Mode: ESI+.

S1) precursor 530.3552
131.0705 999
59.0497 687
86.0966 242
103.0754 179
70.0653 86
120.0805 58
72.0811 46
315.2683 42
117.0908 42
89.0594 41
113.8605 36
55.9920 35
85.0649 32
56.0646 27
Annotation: Ion formula probably C24H52NO11+. Retention 4.1 min.
Peak formulas, by exact mass: 131.0705: C6H11O3+; 117.0908: C6H13O2+; 103.0754: C5H11O2+; 89.0594: C4H9O2+; 59.0497: C3H7O+

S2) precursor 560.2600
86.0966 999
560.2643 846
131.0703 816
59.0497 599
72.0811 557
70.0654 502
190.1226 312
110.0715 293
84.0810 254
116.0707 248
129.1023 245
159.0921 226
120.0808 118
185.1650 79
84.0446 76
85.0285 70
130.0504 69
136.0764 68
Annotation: Fragments with one fitting formula: 159.0921 C10H11N2+, 136.0764 C8H10NO+, 131.0703 C6H11O3+, 130.0504 C5H8NO3+, 120.0808 C8H10N+, 116.0707 C5H10NO2+, 110.0715 C5H8N3+, 86.0966 C5H12N+, 85.0285 C4H5O2+, 84.0810 C5H10N+, 84.0446 C4H6NO+, 72.0811 C4H10N+, 70.0654 C4H8N+, 59.0497 C3H7O+. Possible markers: 159.0921 (tryptophan immonium), 110.0715 (histidine immonium), 86.0966 (leucine or isoleucine immonium). Formula candidates: C28H38N3O9+, score 0.26. Retention 3.9 min.

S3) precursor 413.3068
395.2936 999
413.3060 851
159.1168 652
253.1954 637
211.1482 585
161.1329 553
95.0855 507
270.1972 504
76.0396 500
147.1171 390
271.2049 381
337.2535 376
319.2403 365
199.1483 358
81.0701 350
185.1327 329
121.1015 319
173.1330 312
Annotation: Ion C27H41O3+, likely [M+H-2H2O]+ of C27H44O5; structure open. Class: Steroids and steroid derivatives. Retention 4.1 min.
Peak formulas, by exact mass: 413.3060: precursor; 395.2936: C27H39O2+; 337.2535: C24H33O+; 271.2049: C19H27O+; 270.1972: C19H26O+•; 253.1954: C19H25+; 211.1482: C16H19+; 199.1483: C15H19+; 185.1327: C14H17+; 173.1330: C13H17+; 161.1329: C12H17+; 159.1168: C12H15+; 147.1171: C11H15+; 121.1015: C9H13+; 95.0855: C7H11+; 81.0701: C6H9+

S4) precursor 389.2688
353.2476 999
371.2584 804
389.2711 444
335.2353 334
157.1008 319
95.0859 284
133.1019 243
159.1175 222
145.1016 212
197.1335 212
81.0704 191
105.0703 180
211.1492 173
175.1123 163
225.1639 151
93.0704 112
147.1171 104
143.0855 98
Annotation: Likely CC(CCC(=O)O)C1CCC2C3C(O)C(O)C4CC(O)CCC4(C)C3CC(O)C12C or a close isomer (C24H40O6, [M+H-2H2O]+). Class: Steroids and steroid derivatives. Retention 3.8 min.
Peak formulas, by exact mass: 389.2711: precursor; 371.2584: C24H35O3+; 353.2476: C24H33O2+; 225.1639: C17H21+; 211.1492: C16H19+; 197.1335: C15H17+; 175.1123: C12H15O+; 159.1175: C12H15+; 157.1008: C12H13+; 147.1171: C11H15+; 145.1016: C11H13+; 143.0855: C11H11+; 133.1019: C10H13+; 105.0703: C8H9+; 95.0859: C7H11+; 93.0704: C7H9+; 81.0704: C6H9+
Structure candidates, most likely first: 3beta,7alpha,12alpha-Trihydroxychol-5-en-24-oic Acid, CC(CCC(=O)O)C1CCC2C3C(O)C=C4CC(O)CCC4(C)C3CC(O)C12C as [M+H-H2O]+: 0.11; CC(CCC(=O)O)C1CCC2C3C(O)C(O)C4CC(O)CCC4(C)C3CC(O)C12C as [M+H-2H2O]+: 0.05; CC(CCC(=O)O)C1CCC2C3C(=O)C(O)C4CC(O)CCC4(C)C3CCC12C as [M+H-H2O]+: 0.04; other: 0.80

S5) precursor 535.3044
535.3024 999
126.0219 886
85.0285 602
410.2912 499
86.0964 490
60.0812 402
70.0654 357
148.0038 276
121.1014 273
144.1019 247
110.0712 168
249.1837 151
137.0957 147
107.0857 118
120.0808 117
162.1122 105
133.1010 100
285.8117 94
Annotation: Fragments with one fitting formula: 144.1019 C7H14NO2+, 133.1010 C10H13+, 121.1014 C9H13+, 120.0808 C8H10N+, 110.0712 C5H8N3+, 107.0857 C8H11+, 86.0964 C5H12N+, 85.0285 C4H5O2+, 70.0654 C4H8N+, 60.0812 C3H10N+. Possible markers: 110.0712 (histidine immonium), 86.0964 (leucine or isoleucine immonium), 85.0285 (the acylcarnitine marker). Retention 4.1 min.

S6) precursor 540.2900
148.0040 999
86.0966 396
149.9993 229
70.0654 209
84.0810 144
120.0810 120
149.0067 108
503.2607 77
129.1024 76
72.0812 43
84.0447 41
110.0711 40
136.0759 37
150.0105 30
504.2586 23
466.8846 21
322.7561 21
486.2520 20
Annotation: Fragments with one fitting formula: 120.0810 C8H10N+, 86.0966 C5H12N+, 84.0810 C5H10N+, 70.0654 C4H8N+. Possible markers: 86.0966 (leucine or isoleucine immonium), 70.0654 (proline immonium). Retention 3.9 min.

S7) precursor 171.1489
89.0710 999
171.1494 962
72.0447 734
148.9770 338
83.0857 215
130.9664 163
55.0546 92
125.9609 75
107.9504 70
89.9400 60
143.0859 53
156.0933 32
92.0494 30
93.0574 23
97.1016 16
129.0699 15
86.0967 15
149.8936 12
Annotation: Ion C9H19N2O+, likely [M+H]+ of C9H18N2O; structure open. Retention 4.0 min.
Peak formulas, by exact mass: 171.1494: precursor; 89.0710: C3H9N2O+; 83.0857: C6H11+; 72.0447: C3H6NO+; 55.0546: C4H7+
Structure candidates for C9H18N2O [M+H]+, most likely first: 3-Cyclohexyl-1,1-dimethylurea, CN(C)C(=O)NC1CCCCC1: 0.28; other: 0.72

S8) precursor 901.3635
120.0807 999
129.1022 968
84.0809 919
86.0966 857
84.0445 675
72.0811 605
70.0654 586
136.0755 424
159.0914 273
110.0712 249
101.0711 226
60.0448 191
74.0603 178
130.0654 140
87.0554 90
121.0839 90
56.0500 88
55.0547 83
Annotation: Fragments with one fitting formula: 159.0914 C10H11N2+, 136.0755 C8H10NO+, 130.0654 C9H8N+, 120.0807 C8H10N+, 110.0712 C5H8N3+, 101.0711 C4H9N2O+, 87.0554 C3H7N2O+, 86.0966 C5H12N+, 84.0809 C5H10N+, 84.0445 C4H6NO+, 74.0603 C3H8NO+, 72.0811 C4H10N+, 70.0654 C4H8N+, 60.0448 C2H6NO+, 56.0500 C3H6N+, 55.0547 C4H7+. Possible markers: 159.0914 (tryptophan immonium), 136.0755 (tyrosine immonium), 120.0807 (phenylalanine immonium). Retention 4.0 min.

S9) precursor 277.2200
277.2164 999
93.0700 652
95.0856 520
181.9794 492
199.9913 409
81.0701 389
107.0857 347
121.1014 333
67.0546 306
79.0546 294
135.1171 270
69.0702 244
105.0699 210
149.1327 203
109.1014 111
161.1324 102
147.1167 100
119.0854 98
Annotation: Fragments with one fitting formula: 69.0702 C5H9+, 67.0546 C5H7+. Retention 4.0 min.

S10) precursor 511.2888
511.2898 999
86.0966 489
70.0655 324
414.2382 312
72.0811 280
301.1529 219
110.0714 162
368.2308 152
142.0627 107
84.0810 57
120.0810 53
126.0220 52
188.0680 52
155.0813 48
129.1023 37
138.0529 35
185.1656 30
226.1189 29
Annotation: Ion formula probably C26H40N4NaO5+. Retention 3.8 min.
Peak formulas, by exact mass: 511.2898: precursor; 368.2308: C20H31N3NaO2+; 301.1529: C15H22N2NaO3+; 226.1189: C10H16N3O3+; 188.0680: C9H11NNaO2+; 185.1656: C10H21N2O+; 155.0813: C7H11N2O2+; 142.0627: C8H9NNa+; 138.0529: C5H9NNaO2+; 120.0810: C8H10N+; 110.0714: C5H8N3+; 86.0966: C5H12N+; 84.0810: C5H10N+; 72.0811: C4H10N+; 70.0655: C4H8N+

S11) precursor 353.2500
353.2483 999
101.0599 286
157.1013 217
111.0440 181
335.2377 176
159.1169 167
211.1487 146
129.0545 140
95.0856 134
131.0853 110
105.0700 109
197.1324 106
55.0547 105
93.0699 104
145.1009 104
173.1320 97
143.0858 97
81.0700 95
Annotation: Ion formula probably C24H33O2+. Retention 3.8 min.
Peak formulas, by exact mass: 353.2483: precursor; 335.2377: C24H31O+; 211.1487: C16H19+; 197.1324: C15H17+; 173.1320: C13H17+; 159.1169: C12H15+; 157.1013: C12H13+; 145.1009: C11H13+; 143.0858: C11H11+; 131.0853: C10H11+; 111.0440: C6H7O2+; 105.0700: C8H9+; 101.0599: C5H9O2+; 95.0856: C7H11+; 93.0699: C7H9+; 81.0700: C6H9+; 55.0547: C4H7+

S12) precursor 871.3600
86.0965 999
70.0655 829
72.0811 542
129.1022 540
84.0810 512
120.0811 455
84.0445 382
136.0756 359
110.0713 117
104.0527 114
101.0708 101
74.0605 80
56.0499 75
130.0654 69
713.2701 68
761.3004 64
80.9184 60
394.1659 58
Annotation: Fragments with one fitting formula: 136.0756 C8H10NO+, 130.0654 C9H8N+, 120.0811 C8H10N+, 110.0713 C5H8N3+, 101.0708 C4H9N2O+, 86.0965 C5H12N+, 84.0810 C5H10N+, 84.0445 C4H6NO+, 74.0605 C3H8NO+, 72.0811 C4H10N+, 70.0655 C4H8N+, 56.0499 C3H6N+. Possible markers: 136.0756 (tyrosine immonium), 120.0811 (phenylalanine immonium), 86.0965 (leucine or isoleucine immonium). Retention 4.0 min.

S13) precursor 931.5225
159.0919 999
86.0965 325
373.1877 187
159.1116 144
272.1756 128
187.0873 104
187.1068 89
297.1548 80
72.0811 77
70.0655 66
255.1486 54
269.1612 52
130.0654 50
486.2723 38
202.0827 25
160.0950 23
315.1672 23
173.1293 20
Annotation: Composition C44H71N10O12+; not identified further. A better scan would help confirm this. Retention 3.8 min.
Peak formulas, by exact mass: 272.1756: C16H22N3O+; 269.1612: C12H21N4O3+; 255.1486: C16H19N2O+; 187.0873: C11H11N2O+; 159.0919: C10H11N2+; 130.0654: C9H8N+; 86.0965: C5H12N+; 72.0811: C4H10N+; 70.0655: C4H8N+

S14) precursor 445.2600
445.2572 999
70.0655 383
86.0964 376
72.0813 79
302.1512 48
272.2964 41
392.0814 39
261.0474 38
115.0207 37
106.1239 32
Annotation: Fragments with one fitting formula: 86.0964 C5H12N+, 72.0813 C4H10N+, 70.0655 C4H8N+. Possible markers: 86.0964 (leucine or isoleucine immonium), 70.0655 (proline immonium). Retention 4.0 min.

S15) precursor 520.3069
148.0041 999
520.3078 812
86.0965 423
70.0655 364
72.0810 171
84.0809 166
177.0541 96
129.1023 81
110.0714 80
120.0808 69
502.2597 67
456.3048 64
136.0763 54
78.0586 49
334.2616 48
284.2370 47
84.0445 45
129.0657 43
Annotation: Ion formula probably C27H47NNaO5S+. Retention 3.9 min.
Peak formulas, by exact mass: 520.3078: precursor; 284.2370: C20H30N+; 177.0541: C10H9O3+; 148.0041: C2H7NNaO3S+; 136.0763: C8H10NO+; 120.0808: C8H10N+; 86.0965: C5H12N+; 84.0809: C5H10N+; 84.0445: C4H6NO+; 72.0810: C4H10N+; 70.0655: C4H8N+
Structure candidates for C27H47NO5S [M+Na]+, most likely first: O=C(CCCCCCCCCCCCCCCCCCc1ccc(O)cc1)NCCS(=O)(=O)O (in silico): 0.11; CC(CCC(=O)NCCS(=O)(=O)O)C1CCC2C1(C)CCC1C3(C)CCCCC3CC(O)C12C: 0.03; CC1CCC2(C)C(C1)CC(O)C1C2CCC2(C)C(C(C)CCC(=O)NCCS(=O)(=O)O)CCC12: 0.03; other: 0.83

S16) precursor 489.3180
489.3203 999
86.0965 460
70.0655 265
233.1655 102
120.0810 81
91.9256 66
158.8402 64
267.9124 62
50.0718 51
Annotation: Fragments with one fitting formula: 120.0810 C8H10N+, 86.0965 C5H12N+, 70.0655 C4H8N+. Possible markers: 120.0810 (phenylalanine immonium), 86.0965 (leucine or isoleucine immonium), 70.0655 (proline immonium). Formula candidates: C24H45N2O8+, score 0.08. Retention 4.0 min.

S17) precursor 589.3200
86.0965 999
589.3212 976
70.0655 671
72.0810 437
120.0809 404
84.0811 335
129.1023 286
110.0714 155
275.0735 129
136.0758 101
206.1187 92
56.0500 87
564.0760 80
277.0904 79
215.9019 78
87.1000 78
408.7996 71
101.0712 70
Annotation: Fragments with one fitting formula: 136.0758 C8H10NO+, 120.0809 C8H10N+, 110.0714 C5H8N3+, 101.0712 C4H9N2O+, 86.0965 C5H12N+, 84.0811 C5H10N+, 72.0810 C4H10N+, 70.0655 C4H8N+, 56.0500 C3H6N+. Possible markers: 120.0809 (phenylalanine immonium), 110.0714 (histidine immonium), 86.0965 (leucine or isoleucine immonium). Retention 3.9 min.

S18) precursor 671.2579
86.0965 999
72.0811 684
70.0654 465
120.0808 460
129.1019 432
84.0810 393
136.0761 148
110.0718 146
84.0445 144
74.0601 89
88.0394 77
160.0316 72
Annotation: Ion C35H40N2NaO10+, likely [M+Na]+ of C35H40N2O10; structure open. Another ion of the same compound would help confirm this. Retention 4.1 min.
Peak formulas, by exact mass: 136.0761: C8H10NO+; 120.0808: C8H10N+; 88.0394: C3H6NO2+; 86.0965: C5H12N+; 84.0810: C5H10N+; 84.0445: C4H6NO+; 74.0601: C3H8NO+; 72.0811: C4H10N+; 70.0654: C4H8N+

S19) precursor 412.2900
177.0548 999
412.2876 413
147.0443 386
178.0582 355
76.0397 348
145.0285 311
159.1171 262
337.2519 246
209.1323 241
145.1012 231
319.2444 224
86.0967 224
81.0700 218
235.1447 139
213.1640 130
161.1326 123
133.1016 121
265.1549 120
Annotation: Fragments with one fitting formula: 161.1326 C12H17+, 159.1171 C12H15+, 145.1012 C11H13+, 133.1016 C10H13+, 86.0967 C5H12N+, 81.0700 C6H9+, 76.0397 C2H6NO2+. Possible markers: 86.0967 (leucine or isoleucine immonium). Retention 4.0 min.

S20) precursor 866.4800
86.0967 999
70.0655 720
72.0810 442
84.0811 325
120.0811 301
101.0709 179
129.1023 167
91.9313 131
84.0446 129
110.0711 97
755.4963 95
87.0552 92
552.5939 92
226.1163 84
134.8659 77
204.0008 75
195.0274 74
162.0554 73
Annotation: Fragments with one fitting formula: 120.0811 C8H10N+, 110.0711 C5H8N3+, 101.0709 C4H9N2O+, 87.0552 C3H7N2O+, 86.0967 C5H12N+, 84.0811 C5H10N+, 84.0446 C4H6NO+, 72.0810 C4H10N+, 70.0655 C4H8N+. Possible markers: 120.0811 (phenylalanine immonium), 86.0967 (leucine or isoleucine immonium), 84.0811 (lysine or pipecolate immonium). Retention 3.8 min.

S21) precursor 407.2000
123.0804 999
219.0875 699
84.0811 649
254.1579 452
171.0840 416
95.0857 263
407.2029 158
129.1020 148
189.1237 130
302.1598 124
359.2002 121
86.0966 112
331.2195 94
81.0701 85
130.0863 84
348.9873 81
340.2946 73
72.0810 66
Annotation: Fragments with one fitting formula: 130.0863 C6H12NO2+, 123.0804 C8H11O+, 95.0857 C7H11+, 86.0966 C5H12N+, 84.0811 C5H10N+, 81.0701 C6H9+, 72.0810 C4H10N+. Possible markers: 84.0811 (lysine or pipecolate immonium). Retention 4.1 min.

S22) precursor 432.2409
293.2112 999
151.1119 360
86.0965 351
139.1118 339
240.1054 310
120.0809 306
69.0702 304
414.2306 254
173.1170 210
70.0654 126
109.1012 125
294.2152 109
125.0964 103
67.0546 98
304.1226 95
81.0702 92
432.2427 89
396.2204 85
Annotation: Ion formula probably C21H38NO6S+. A better scan would help confirm this. Retention 3.8 min.
Peak formulas, by exact mass: 432.2427: precursor; 414.2306: C21H36NO5S+; 396.2204: C21H34NO4S+; 304.1226: C13H22NO5S+; 293.2112: C18H29O3+; 240.1054: C12H18NO2S+; 173.1170: C9H17O3+; 151.1119: C10H15O+; 139.1118: C9H15O+; 125.0964: C8H13O+; 120.0809: C8H10N+; 109.1012: C8H13+; 86.0965: C5H12N+; 81.0702: C6H9+; 70.0654: C4H8N+; 69.0702: C5H9+; 67.0546: C5H7+

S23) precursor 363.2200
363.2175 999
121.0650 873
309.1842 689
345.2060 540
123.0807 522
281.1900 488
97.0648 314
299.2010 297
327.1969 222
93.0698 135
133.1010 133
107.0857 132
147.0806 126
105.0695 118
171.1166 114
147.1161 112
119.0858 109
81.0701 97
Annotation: Fragments with one fitting formula: 171.1166 C13H15+, 133.1010 C10H13+, 123.0807 C8H11O+, 121.0650 C8H9O+, 119.0858 C9H11+, 107.0857 C8H11+, 105.0695 C8H9+, 97.0648 C6H9O+, 93.0698 C7H9+, 81.0701 C6H9+. Retention 4.0 min.

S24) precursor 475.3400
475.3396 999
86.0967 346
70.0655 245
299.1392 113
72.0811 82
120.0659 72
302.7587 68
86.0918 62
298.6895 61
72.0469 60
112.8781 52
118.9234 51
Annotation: Fragments with one fitting formula: 120.0659 C4H10NO3+, 86.0967 C5H12N+, 72.0811 C4H10N+, 70.0655 C4H8N+. Possible markers: 86.0967 (leucine or isoleucine immonium), 70.0655 (proline immonium). Retention 4.0 min.

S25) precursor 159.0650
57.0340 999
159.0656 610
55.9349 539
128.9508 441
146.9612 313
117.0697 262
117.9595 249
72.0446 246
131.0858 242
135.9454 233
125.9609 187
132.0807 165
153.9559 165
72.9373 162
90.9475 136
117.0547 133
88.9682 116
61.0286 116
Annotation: Ion C7H11O4+, likely [M+H]+ of C7H10O4; structure open. Retention 4.0 min.

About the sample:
Sample origin: Mus musculus
MS platform: Q Exactive
Preparation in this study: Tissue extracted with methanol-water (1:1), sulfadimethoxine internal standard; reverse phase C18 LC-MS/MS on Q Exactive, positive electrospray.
This injection: material: jejunum; method: reverse phase C18, positive ESI, Q Exactive; extract: methanol-water (1:1)
Data set: ABX 3D Mouse Plates 1-16
Accession: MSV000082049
